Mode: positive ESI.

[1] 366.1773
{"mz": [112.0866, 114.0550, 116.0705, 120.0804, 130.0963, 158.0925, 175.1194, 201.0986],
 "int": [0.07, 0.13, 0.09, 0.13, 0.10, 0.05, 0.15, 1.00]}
[M+H]+ of C16H23N5O5; probably KF 77AG6, N=C(N)NCCCC(NC(=O)NC(Cc1ccccc1)C(=O)O)C(=O)O or a near isomer.
Fragment ions: 112.0866 C5H10N3+; 114.0550 C5H8NO2+; 116.0705 C5H10NO2+; 120.0804 C8H10N+; 158.0925 C6H12N3O2+; 175.1194 C6H15N4O2+; 201.0986 C7H13N4O3+
Structure candidates for C16H23N5O5 [M+H]+, most likely first: KF 77AG6, N=C(N)NCCCC(NC(=O)NC(Cc1ccccc1)C(=O)O)C(=O)O, p=0.29; not listed, p=0.71

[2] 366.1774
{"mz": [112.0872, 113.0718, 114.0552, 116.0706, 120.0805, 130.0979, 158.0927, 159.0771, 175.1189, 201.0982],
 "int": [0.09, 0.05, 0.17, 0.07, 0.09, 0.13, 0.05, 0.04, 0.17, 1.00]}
[M+H]+ of C16H23N5O5; probably KF 77AG6, N=C(N)NCCCC(NC(=O)NC(Cc1ccccc1)C(=O)O)C(=O)O or a near isomer.
Fragment ions: 112.0872 C5H10N3+; 113.0718 C5H9N2O+; 114.0552 C5H8NO2+; 116.0706 C5H10NO2+; 120.0805 C8H10N+; 130.0979 C5H12N3O+; 158.0927 C6H12N3O2+; 159.0771 C6H11N2O3+; 175.1189 C6H15N4O2+; 201.0982 C7H13N4O3+
Structure candidates for C16H23N5O5 [M+H]+, most likely first: KF 77AG6, N=C(N)NCCCC(NC(=O)NC(Cc1ccccc1)C(=O)O)C(=O)O, p=0.29; not listed, p=0.71

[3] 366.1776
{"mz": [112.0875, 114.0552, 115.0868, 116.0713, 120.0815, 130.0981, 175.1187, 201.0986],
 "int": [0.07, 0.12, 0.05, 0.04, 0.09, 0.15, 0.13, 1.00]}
[M+H]+ of C16H23N5O5; probably KF 77AG6, N=C(N)NCCCC(NC(=O)NC(Cc1ccccc1)C(=O)O)C(=O)O or a near isomer.
Fragment ions: 112.0875 C5H10N3+; 114.0552 C5H8NO2+; 115.0868 C5H11N2O+; 116.0713 C5H10NO2+; 120.0815 C8H10N+; 130.0981 C5H12N3O+; 175.1187 C6H15N4O2+; 201.0986 C7H13N4O3+
Structure candidates for C16H23N5O5 [M+H]+, most likely first: KF 77AG6, N=C(N)NCCCC(NC(=O)NC(Cc1ccccc1)C(=O)O)C(=O)O, p=0.29; not listed, p=0.71

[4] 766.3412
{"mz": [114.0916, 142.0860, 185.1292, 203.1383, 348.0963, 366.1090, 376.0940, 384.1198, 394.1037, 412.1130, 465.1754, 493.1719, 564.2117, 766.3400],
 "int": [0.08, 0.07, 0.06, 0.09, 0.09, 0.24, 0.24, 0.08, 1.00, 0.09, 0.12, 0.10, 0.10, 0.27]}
Fragments with one fitting formula: 142.0860 C7H12NO2+, 114.0916 C6H12NO+.

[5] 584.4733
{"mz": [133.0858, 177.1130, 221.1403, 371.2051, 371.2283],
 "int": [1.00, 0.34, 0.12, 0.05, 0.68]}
[M+NH4]+ of C30H62O9; a weak lead is CCCCCCCCCCCCCCOCCOCCOCCOCCOCCOCCOCCOCCO or something close to it.
Fragment ions: 133.0858 C6H13O3+; 177.1130 C8H17O4+; 221.1403 C13H19NO2+•; 371.2283 C16H35O9+
Structure candidates for C30H62O9 [M+NH4]+, most likely first: CCCCCCCCCCCCCCOCCOCCOCCOCCOCCOCCOCCOCCO, p=0.56; not listed, p=0.44

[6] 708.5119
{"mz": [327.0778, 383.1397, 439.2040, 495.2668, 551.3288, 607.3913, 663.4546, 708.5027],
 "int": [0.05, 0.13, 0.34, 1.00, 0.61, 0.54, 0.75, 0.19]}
Mass differences fit C2H7N to 663.4546. Tentative formulas, best first: C44H71NO4P+ 0.09.

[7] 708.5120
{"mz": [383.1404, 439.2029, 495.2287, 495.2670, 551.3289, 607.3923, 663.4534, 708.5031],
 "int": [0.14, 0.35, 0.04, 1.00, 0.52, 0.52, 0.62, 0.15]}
Mass differences fit C2H7N to 663.4534. Tentative formulas, best first: C44H71NO4P+ 0.13.

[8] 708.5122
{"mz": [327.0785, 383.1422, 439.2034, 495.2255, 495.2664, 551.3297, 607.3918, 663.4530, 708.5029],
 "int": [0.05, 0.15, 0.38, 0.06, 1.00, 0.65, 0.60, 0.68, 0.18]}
Mass differences fit C2H7N to 663.4530. Tentative formulas, best first: C44H71NO4P+ 0.15.

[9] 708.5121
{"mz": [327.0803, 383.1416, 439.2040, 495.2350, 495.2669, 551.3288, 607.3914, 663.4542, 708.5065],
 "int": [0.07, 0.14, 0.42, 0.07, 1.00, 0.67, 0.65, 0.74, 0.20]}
Mass differences fit C2H7N to 663.4542. Tentative formulas, best first: C44H71NO4P+ 0.13.

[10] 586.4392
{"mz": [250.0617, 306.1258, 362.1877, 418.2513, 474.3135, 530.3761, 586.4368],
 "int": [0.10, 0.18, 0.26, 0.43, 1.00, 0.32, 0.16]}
C36H61NO3P+; most likely C36H60NO3P as [M+H]+. No structure assigned.
Fragment ions: 306.1258 C16H21NO3P+; 362.1877 C20H29NO3P+; 418.2513 C24H37NO3P+; 474.3135 C28H45NO3P+; 530.3761 C32H53NO3P+; 586.4368 C36H61NO3P+ (precursor)
Structure candidates for C36H60NO3P [M+H]+, most likely first: CCCCN(CCCC)P(=O)(Oc1ccc(C(C)(C)C)cc1C(C)(C)C)Oc1ccc(C(C)(C)C)cc1C(C)(C)C (in silico), p=0.11; CC(C)(C)c1cc(C(C)(C)C)c(OP(N)(=O)Oc2c(C(C)(C)C)cc(C(C)(C)C)cc2C(C)(C)C)c(C(C)(C)C)c1 (in silico), p=0.03; not listed, p=0.86

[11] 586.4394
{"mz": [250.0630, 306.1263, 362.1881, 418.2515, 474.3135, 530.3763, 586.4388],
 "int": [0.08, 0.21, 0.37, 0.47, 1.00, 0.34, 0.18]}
C36H61NO3P+; most likely C36H60NO3P as [M+H]+. No structure assigned.
Fragment ions: 250.0630 C12H13NO3P+; 306.1263 C16H21NO3P+; 362.1881 C20H29NO3P+; 418.2515 C24H37NO3P+; 474.3135 C28H45NO3P+; 530.3763 C32H53NO3P+; 586.4388 C36H61NO3P+ (precursor)
Structure candidates for C36H60NO3P [M+H]+, most likely first: CCCCN(CCCC)P(=O)(Oc1ccc(C(C)(C)C)cc1C(C)(C)C)Oc1ccc(C(C)(C)C)cc1C(C)(C)C (in silico), p=0.11; CC(C)(C)c1cc(C(C)(C)C)c(OP(N)(=O)Oc2c(C(C)(C)C)cc(C(C)(C)C)cc2C(C)(C)C)c(C(C)(C)C)c1 (in silico), p=0.03; not listed, p=0.86

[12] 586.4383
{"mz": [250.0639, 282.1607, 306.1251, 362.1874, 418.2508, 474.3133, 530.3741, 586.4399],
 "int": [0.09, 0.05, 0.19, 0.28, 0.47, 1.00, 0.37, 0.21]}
C36H61NO3P+; most likely C36H60NO3P as [M+H]+. No structure assigned. Class: Benzene and substituted derivatives.
Fragment ions: 306.1251 C16H21NO3P+; 362.1874 C20H29NO3P+; 418.2508 C24H37NO3P+; 474.3133 C28H45NO3P+; 586.4399 C36H61NO3P+ (precursor)
Structure candidates for C36H60NO3P [M+H]+, most likely first: CCCCN(CCCC)P(=O)(Oc1ccc(C(C)(C)C)cc1C(C)(C)C)Oc1ccc(C(C)(C)C)cc1C(C)(C)C (in silico), p=0.11; CC(C)(C)c1cc(C(C)(C)C)c(OP(N)(=O)Oc2c(C(C)(C)C)cc(C(C)(C)C)cc2C(C)(C)C)c(C(C)(C)C)c1 (in silico), p=0.03; not listed, p=0.86

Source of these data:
Organism: Streptomyces sp.
MS platform: Shimadzu 9030 QTOF
Study design: The sample is a Streptomyces extract analysed on a Shimadzu 9030 QTOF.
Sample metadata: method: Shimadzu 9030 QTOF, mzXML converted with MSConvert
Data set: 16 mzXML trial Shimadzu with raw .lcd file and mzXML converted with MSConvet (peak picking level 1-2, 32-bit, no compression)
